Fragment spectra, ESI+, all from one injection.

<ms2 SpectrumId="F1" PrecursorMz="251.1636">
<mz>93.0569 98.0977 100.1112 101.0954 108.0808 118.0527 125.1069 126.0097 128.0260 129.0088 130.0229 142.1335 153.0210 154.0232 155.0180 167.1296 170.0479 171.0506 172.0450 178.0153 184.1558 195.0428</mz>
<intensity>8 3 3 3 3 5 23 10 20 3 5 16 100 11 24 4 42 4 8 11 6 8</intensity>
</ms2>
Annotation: Small ions: 142.1335 C7H16N3+. No formula scored well. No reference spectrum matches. Retention time: 4.0 min.

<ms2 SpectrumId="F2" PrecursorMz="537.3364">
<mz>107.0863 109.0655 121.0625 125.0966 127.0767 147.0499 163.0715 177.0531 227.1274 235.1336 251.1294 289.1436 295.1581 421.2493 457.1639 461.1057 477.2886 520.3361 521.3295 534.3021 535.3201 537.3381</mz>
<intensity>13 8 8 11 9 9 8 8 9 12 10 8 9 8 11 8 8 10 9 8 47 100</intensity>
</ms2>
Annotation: Small ions: 125.0966 C8H13O+, 109.0655 C7H9O+, 107.0863 C8H11+. No formula scored well. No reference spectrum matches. Retention time: 4.3 min.

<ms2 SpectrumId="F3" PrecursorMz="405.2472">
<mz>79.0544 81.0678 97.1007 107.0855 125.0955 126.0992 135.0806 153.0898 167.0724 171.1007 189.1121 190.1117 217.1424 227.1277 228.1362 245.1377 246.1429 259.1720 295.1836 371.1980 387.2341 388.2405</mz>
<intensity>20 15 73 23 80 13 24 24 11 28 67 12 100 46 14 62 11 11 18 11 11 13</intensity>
<assignment>"C6H7+" "" "C7H13+" "C8H11+" "C8H13O+" "" "C9H11O+" "" "" "C9H15O3+" "C9H17O4+" "" "C11H21O4+" "C12H19O4+" "" "C12H21O5+" "" "" "" "" "" ""</assignment>
</ms2>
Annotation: Best ion formula, uncertain: C20H37O8+. Retention time: 4.1 min.

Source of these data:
Sample origin: Homo sapiens
MS platform: maXis
Study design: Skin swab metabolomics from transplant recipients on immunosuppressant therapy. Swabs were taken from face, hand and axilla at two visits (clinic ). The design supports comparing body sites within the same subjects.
Clinical group: transplant recipients, chronic illness
Time: clinic visit
Extract: methanol 100%
Side: Left
Material: hand skin swab
Treatment: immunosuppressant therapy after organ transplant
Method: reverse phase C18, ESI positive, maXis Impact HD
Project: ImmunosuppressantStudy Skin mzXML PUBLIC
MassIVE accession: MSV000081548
